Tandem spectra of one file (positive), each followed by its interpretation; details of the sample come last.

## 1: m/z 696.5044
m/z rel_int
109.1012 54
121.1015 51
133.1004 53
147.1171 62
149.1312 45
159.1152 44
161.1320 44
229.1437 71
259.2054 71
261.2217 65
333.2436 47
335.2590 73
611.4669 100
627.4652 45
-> By mass alone: 161.1320 C12H17+, 147.1171 C11H15+, 109.1012 C8H13+. Observed at 12.8 min.

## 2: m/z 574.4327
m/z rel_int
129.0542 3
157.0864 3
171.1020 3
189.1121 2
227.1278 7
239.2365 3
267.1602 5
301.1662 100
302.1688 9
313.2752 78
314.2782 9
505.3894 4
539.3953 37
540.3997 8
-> Tentative composition C31H60NO8+. Estimated probability 0.88. Observed at 12.8 min.
Annotated peaks: 539.3953 C31H55O7+; 313.2752 C22H35N+•; 301.1662 C18H23NO3+•; 227.1278 C12H19O4+

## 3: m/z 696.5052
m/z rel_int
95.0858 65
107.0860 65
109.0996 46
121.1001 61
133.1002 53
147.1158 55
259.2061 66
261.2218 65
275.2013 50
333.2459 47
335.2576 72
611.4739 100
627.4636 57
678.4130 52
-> By mass alone: 147.1158 C11H15+, 107.0860 C8H11+, 95.0858 C7H11+. Observed at 12.8 min.

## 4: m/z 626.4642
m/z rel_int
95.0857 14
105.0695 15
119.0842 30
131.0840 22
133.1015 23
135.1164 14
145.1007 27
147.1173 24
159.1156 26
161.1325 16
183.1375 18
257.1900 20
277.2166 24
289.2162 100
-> Tentative composition C35H64NO8+. Estimated probability 0.72. Observed at 12.9 min.
Annotated peaks: 289.2162 C19H29O2+; 277.2166 C18H29O2+; 257.1900 C18H25O+; 183.1375 C11H19O2+; 161.1325 C12H17+; 159.1156 C12H15+; 147.1173 C11H15+; 145.1007 C11H13+; 135.1164 C10H15+; 105.0695 C8H9+; 95.0857 C7H11+

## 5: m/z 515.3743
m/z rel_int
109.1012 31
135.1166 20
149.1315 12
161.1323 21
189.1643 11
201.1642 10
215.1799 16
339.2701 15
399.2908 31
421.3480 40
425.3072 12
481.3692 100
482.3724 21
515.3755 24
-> Ion formula C32H51O5+; adduct and structure open. Observed at 12.9 min.

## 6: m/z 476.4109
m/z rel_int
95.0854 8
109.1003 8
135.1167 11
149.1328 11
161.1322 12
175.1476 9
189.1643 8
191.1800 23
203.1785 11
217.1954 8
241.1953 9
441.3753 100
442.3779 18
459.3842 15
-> Ion C30H54NO3+, likely [M+NH4]+ of C30H50O3; structure open. Observed at 12.9 min.

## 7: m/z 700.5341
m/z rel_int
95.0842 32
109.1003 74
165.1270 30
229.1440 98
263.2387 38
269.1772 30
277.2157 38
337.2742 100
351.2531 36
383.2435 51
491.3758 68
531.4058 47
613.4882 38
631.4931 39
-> By mass alone: 165.1270 C11H17O+, 109.1003 C8H13+. Observed at 12.9 min.

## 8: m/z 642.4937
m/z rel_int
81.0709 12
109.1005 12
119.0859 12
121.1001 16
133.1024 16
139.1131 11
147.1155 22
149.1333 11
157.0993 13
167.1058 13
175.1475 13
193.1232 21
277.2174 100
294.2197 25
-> Tentative composition C36H68NO8+. The call may need more than this one scan. Observed at 13.0 min.

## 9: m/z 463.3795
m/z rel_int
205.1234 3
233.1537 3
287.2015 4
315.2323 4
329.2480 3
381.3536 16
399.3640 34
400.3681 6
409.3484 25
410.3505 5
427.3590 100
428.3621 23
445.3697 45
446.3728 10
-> Ion C29H51O4+, likely [M+H]+ of C29H50O4; structure open. Observed at 13.0 min.

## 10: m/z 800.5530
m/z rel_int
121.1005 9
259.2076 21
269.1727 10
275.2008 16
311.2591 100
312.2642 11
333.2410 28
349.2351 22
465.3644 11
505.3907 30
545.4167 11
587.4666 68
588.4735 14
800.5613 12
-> Not annotated. Observed at 13.0 min.

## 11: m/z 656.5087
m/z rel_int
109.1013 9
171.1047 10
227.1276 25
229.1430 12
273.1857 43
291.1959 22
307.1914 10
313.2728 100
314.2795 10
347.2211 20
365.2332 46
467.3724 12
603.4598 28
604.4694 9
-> Tentatively CCCCCC(O)C=CC1C(O)CC(O)C1CC=CCC(=O)OC(CO)COC(=O)CCCCCCCCCCCCC(C)C or a related isomer (C37H66O8, [M+NH4]+). Estimated probability 0.50. Observed at 13.0 min.
Annotated peaks: 603.4598 C37H63O6+; 467.3724 C28H51O5+; 347.2211 C21H31O4+; 313.2728 C19H37O3+; 291.1959 C18H27O3+; 229.1430 C12H21O4+; 227.1276 C12H19O4+; 171.1047 C12H13N+•; 109.1013 C8H13+

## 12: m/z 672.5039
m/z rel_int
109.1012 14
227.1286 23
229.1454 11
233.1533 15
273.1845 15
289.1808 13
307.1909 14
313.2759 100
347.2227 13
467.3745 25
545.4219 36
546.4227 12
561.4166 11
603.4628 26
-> By mass alone: 109.1012 C8H13+. Observed at 13.0 min.

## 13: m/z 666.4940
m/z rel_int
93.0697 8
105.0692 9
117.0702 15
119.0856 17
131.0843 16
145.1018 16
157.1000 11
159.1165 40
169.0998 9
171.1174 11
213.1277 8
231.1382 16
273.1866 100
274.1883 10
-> Tentative composition C38H68NO8+. Estimated probability 0.72. Observed at 13.0 min.
Annotated peaks: 231.1382 C15H19O2+; 213.1277 C15H17O+; 169.0998 C13H13+; 159.1165 C12H15+; 157.1000 C12H13+; 145.1018 C11H13+; 131.0843 C10H11+; 119.0856 C9H11+; 117.0702 C9H9+; 105.0692 C8H9+; 93.0697 C7H9+

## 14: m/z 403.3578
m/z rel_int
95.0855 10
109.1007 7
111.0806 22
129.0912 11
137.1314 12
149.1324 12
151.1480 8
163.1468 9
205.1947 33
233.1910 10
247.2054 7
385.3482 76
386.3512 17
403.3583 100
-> Ion C27H47O2+, likely [M+H]+ of C27H46O2; structure open. Estimated probability 0.82. Observed at 13.1 min.
Annotated peaks: 403.3583 precursor; 247.2054 C17H27O+; 205.1947 C15H25+; 163.1468 C12H19+; 151.1480 C11H19+; 149.1324 C11H17+; 137.1314 C10H17+; 129.0912 C7H13O2+; 111.0806 C7H11O+; 109.1007 C8H13+; 95.0855 C7H11+

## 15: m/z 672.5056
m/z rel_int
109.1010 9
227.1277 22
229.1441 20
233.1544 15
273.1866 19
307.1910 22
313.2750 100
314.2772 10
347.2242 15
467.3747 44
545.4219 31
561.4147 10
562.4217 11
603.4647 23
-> By mass alone: 109.1010 C8H13+. Observed at 13.1 min.

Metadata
Species: Euphorbia segetalis
MS platform: Maxis II q-TOF
Preparation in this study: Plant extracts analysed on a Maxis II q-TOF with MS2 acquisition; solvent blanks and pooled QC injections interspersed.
Dataset: Various plant parts
